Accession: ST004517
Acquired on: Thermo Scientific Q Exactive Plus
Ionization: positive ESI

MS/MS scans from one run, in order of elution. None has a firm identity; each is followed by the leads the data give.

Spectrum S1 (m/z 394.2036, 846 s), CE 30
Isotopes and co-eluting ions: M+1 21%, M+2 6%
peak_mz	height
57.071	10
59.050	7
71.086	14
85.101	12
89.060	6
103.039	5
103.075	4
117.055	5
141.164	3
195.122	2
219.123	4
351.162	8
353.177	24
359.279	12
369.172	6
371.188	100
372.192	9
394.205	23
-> Small ions: 117.055 C5H9O3+, 89.060 C4H9O2+, 85.101 C6H13+, 71.086 C5H11+, 59.050 C3H7O+, 57.071 C4H9+.

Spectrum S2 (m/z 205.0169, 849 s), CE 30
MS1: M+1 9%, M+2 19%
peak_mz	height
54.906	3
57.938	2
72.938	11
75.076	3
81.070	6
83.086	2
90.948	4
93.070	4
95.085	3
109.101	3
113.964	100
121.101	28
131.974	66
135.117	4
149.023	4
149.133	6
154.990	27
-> Small ions: 81.070 C6H9+.

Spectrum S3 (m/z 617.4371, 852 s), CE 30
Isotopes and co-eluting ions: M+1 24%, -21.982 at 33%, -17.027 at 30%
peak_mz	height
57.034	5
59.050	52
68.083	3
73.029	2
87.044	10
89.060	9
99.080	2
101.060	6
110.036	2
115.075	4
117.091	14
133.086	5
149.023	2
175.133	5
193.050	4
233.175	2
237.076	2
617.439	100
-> Small ions: 117.091 C6H13O2+, 115.075 C6H11O2+, 101.060 C5H9O2+, 89.060 C4H9O2+, 87.044 C4H7O2+, 59.050 C3H7O+. Often a marker: 89.060 (polyethylene glycol unit); isomers are possible.

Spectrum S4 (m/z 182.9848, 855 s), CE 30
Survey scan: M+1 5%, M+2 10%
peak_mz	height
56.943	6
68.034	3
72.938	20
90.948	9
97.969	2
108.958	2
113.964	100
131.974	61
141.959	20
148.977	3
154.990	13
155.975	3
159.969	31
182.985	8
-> Likely inorganic or metal-containing ion.

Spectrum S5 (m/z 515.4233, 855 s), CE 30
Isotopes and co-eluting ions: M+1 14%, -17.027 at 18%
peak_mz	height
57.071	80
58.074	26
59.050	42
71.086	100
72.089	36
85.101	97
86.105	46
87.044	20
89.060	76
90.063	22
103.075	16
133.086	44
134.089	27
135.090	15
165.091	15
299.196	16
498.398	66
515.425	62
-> Mass differences fit NH3 to 498.398. Small ions: 103.075 C5H11O2+, 89.060 C4H9O2+, 87.044 C4H7O2+, 85.101 C6H13+, 71.086 C5H11+, 59.050 C3H7O+, 57.071 C4H9+. Often a marker: 89.060 (polyethylene glycol unit); isomers are possible.

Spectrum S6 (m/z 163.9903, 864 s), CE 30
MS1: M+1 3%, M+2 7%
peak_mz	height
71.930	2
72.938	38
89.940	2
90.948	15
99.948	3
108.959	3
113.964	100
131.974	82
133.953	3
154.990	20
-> Likely inorganic or metal-containing ion.

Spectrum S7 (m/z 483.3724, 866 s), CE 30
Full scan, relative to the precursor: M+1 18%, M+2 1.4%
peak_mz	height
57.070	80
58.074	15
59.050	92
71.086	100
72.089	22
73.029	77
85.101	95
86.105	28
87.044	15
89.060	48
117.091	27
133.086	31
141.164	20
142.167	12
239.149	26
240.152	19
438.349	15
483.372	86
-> Likely formula C24H48O8 ([M+NH4]+, ion C24H52NO8+). What was isolated is the M+1 isotope of that ion.

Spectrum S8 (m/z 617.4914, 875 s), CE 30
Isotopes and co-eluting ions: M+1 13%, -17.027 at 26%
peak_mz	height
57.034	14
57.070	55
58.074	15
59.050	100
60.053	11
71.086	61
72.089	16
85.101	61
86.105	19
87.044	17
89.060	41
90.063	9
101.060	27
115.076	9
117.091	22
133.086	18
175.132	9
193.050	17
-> Small ions: 117.091 C6H13O2+, 115.076 C6H11O2+, 101.060 C5H9O2+, 89.060 C4H9O2+, 87.044 C4H7O2+, 85.101 C6H13+, 71.086 C5H11+, 59.050 C3H7O+, 57.070 C4H9+, 57.034 C3H5O+. Often a marker: 89.060 (polyethylene glycol unit); isomers are possible.

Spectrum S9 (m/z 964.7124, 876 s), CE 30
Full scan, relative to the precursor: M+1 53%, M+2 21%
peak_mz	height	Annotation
73.029	5	C3H5O2+
87.044	23	C4H7O2+
89.060	13	C4H9O2+ (piece *COC(C)CO)
97.065	4	C6H9O+
99.080	17	C6H11O+
101.060	6	C5H9O2+
101.096	6	C6H13O+
115.075	31	C6H11O2+
117.091	100	C6H13O2+
133.086	7
157.122	7	C9H17O2+
175.133	57	C9H19O3+
193.049	6	C10H9O4+
233.175	33	C12H25O4+
291.217	16	C15H31O5+
349.258	12	C18H37O6+
947.674	8
964.712	46	C48H102NO17+ (precursor)
-> [M+NH4]+ of C48H98O17, probably CC(O)COC(C)COC(C)COC(C)COC(C)COC(C)COC(C)COC(C)COC(C)COC(C)COC(C)COC(C)COC(C)COC(C)COC(C)COC(C)CO.
Structure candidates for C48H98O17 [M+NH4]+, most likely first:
- CC(O)COC(C)COC(C)COC(C)COC(C)COC(C)COC(C)COC(C)COC(C)COC(C)COC(C)COC(C)COC(C)COC(C)COC(C)COC(C)CO: 73%
- other: 27%

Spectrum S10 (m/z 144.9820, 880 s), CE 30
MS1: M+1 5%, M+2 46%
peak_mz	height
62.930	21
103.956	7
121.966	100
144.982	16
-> Likely inorganic or metal-containing ion.

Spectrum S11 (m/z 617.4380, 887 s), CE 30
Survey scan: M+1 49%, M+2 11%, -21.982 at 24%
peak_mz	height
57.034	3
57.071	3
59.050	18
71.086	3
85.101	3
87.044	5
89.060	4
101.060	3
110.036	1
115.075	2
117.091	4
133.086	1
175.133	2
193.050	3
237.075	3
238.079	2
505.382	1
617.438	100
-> Small ions: 117.091 C6H13O2+, 115.075 C6H11O2+, 101.060 C5H9O2+, 89.060 C4H9O2+, 87.044 C4H7O2+, 85.101 C6H13+, 71.086 C5H11+, 59.050 C3H7O+, 57.071 C4H9+, 57.034 C3H5O+. Often a marker: 89.060 (polyethylene glycol unit); isomers are possible. Candidate ion formulas, none certain: C32H61N2O9+ (97% of fragment height).

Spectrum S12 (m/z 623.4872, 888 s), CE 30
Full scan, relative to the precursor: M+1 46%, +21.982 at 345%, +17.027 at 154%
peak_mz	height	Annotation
59.050	48	C3H7O+
67.055	37	C5H7+
69.070	31	C5H9+
79.055	25	C6H7+
81.070	67	C6H9+
83.086	25	C6H11+
93.070	50	C7H9+
95.085	68	C7H11+
107.085	47	C8H11+
109.101	39	C8H13+
121.101	48	C9H13+
131.085	27	C10H11+
135.117	27	C10H15+
195.174	25	C13H23O+
533.436	24	C37H57O2+ (loss of H10O5)
551.445	96	C37H59O3+ (loss of H8O4)
569.456	100	C37H61O4+ (loss of 3 H2O)
587.467	41	C37H63O5+ (loss of 2 H2O)
-> Likely formula C37H66O7 ([M+H]+, ion C37H67O7+).
Structure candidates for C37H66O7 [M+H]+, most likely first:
- Squamocin, CCCCCCC(O)CCCC(O)C1CCC(C2CCC(C(O)CCCCCCCCCCCCC3=CC(C)OC3=O)O2)O1: 9%
- CCCC(O)CCCCCCC(O)C1CCC(C2CCC(C(O)CCCCCCCCCCCCC3=CC(C)OC3=O)O2)O1: 8%
- other: 83%

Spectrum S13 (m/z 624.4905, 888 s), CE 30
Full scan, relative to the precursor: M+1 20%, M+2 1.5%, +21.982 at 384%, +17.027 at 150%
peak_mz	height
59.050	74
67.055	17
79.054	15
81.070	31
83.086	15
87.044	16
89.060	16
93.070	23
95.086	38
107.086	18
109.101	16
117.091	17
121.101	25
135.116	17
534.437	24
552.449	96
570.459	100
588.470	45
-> Composition C37H67O7+; not identified further. What was isolated is the M+1 isotope of that ion.

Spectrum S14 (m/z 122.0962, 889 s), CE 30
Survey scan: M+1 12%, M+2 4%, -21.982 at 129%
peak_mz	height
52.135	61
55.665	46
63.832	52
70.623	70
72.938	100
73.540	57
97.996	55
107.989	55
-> Ion formula probably C8H12N+. Much of the strong signal is not assigned to this ion.

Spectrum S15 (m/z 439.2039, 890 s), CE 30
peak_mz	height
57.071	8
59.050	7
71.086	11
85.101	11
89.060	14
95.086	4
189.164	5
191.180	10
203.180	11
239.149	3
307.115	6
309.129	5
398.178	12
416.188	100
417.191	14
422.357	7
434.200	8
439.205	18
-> Small ions: 89.060 C4H9O2+, 85.101 C6H13+, 71.086 C5H11+, 59.050 C3H7O+, 57.071 C4H9+. The spectrum may be mixed.

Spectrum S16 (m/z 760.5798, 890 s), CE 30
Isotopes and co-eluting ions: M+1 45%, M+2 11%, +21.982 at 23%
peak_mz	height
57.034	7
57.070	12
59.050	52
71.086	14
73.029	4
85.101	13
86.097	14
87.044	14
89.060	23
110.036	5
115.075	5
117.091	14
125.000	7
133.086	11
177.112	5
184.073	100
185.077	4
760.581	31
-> Small ions: 117.091 C6H13O2+, 89.060 C4H9O2+, 87.044 C4H7O2+, 86.097 C5H12N+, 85.101 C6H13+, 71.086 C5H11+, 59.050 C3H7O+, 57.070 C4H9+, 57.034 C3H5O+. Often a marker: 89.060 (polyethylene glycol unit); isomers are possible.

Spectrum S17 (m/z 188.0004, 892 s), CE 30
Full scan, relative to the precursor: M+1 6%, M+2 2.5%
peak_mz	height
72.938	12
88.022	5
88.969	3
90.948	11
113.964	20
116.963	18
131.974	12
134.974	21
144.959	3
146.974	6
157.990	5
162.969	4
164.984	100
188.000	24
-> Likely inorganic or metal-containing ion.

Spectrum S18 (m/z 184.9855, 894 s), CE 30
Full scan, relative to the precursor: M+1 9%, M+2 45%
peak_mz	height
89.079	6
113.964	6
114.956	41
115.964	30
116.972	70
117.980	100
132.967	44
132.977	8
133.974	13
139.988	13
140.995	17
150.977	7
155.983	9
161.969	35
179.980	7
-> Likely inorganic or metal-containing ion.

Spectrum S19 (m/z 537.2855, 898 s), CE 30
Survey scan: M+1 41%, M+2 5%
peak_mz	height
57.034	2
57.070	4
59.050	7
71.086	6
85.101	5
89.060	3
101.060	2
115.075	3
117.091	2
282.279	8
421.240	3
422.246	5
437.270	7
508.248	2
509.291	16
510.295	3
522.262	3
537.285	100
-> Mass differences fit CO to 509.291. Small ions: 101.060 C5H9O2+, 89.060 C4H9O2+, 85.101 C6H13+, 71.086 C5H11+, 59.050 C3H7O+, 57.070 C4H9+, 57.034 C3H5O+. Often a marker: 89.060 (polyethylene glycol unit); isomers are possible.

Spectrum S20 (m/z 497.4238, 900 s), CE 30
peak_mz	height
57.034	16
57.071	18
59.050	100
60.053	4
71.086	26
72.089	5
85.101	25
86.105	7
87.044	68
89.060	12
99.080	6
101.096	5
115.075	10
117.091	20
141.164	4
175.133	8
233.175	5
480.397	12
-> Likely formula C26H54O7 ([M+NH4]+, ion C26H58NO7+). What was isolated is the M+1 isotope of that ion. The spectrum may be mixed.

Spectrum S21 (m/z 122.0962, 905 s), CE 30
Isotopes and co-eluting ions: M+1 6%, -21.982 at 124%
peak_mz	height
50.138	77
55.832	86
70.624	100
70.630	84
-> Ion formula probably C8H12N+. A better scan would help confirm this. Much of the strong signal is not assigned to this ion.

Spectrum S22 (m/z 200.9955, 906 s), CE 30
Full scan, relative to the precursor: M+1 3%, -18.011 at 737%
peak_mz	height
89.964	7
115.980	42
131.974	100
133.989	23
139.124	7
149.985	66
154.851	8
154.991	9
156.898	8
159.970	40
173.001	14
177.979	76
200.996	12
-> Likely inorganic or metal-containing ion.

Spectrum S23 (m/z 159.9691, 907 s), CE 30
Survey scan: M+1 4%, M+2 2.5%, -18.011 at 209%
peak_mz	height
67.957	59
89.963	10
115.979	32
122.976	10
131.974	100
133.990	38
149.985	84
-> Likely inorganic or metal-containing ion.

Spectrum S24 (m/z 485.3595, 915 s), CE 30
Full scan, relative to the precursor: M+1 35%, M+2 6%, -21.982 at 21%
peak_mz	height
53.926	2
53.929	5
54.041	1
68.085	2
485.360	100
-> Composition C29H50NaO4+; not identified further. Another ion of the same compound would help confirm this.

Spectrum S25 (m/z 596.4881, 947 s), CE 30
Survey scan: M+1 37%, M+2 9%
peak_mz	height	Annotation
57.070	11	C4H9+
67.055	12	C5H7+
81.070	23	C6H9+
93.070	14	C7H9+
95.086	23	C7H11+
107.085	13	C8H11+
109.101	21	C8H13+
121.101	23	C9H13+
131.086	16	C10H11+
249.221	11	C17H29O+
507.420	17	C35H55O2+ (loss of H11NO4)
525.430	99	C35H57O3+ (loss of H9NO3)
526.433	19
543.441	100	C35H59O4+ (loss of 2 H2O + NH3)
544.444	15
561.452	50	C35H61O5+ (loss of H2O + NH3)
579.463	25	C35H63O6+ (loss of NH3)
596.486	11	C35H66NO6+ (precursor)
-> Ion formula probably C35H66NO6+.
Structure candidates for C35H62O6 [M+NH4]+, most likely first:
- Corossolone, CCCCCCCCCCCCC(O)C1CCC(C(O)CCCCC(=O)CCCCCCCC2=CC(C)OC2=O)O1: 7%
- CCCCCCCCCC(O)C1CCC(C2CCC(CCCCCCCCCCC(O)CC3=CC(C)OC3=O)O2)O1: 5%
- rollidecin C, CCCCCCCCCCCCC(O)C1CCC(C2CCC(CCCCCCCC(O)CC3=CC(C)OC3=O)O2)O1: 3%
- other: 85%
